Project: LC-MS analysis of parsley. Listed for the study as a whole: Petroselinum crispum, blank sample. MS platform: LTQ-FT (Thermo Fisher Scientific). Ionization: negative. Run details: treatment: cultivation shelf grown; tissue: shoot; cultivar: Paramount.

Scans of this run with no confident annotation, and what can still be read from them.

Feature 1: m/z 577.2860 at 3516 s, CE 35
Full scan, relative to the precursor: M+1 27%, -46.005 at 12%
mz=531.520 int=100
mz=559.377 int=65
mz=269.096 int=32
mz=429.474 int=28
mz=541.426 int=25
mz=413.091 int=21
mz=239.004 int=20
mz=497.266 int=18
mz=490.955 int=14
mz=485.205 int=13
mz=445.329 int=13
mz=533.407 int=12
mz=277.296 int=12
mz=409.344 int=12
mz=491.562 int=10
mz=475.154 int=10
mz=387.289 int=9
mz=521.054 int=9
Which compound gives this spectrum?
Tentative composition C27H45O13-. Some main peaks are unassigned, so the spectrum may be mixed.

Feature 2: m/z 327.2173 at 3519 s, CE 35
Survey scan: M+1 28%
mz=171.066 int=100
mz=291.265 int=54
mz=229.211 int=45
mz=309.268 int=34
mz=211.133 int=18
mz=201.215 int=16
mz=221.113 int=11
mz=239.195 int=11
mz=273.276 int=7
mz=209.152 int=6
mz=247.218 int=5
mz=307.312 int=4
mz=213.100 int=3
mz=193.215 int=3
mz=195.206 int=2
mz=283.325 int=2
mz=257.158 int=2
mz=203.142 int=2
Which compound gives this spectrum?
Tentative composition C18H31O5-. Some main peaks are unassigned, so the spectrum may be mixed.

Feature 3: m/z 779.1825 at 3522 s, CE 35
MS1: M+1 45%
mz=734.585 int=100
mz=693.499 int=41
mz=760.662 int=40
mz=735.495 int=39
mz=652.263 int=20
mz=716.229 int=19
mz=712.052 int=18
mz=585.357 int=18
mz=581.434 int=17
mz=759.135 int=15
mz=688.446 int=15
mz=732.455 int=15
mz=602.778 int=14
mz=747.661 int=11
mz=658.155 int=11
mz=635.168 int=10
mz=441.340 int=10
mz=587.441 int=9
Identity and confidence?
Tentative composition C38H35O18-. Some main peaks are unassigned, so the spectrum may be mixed.
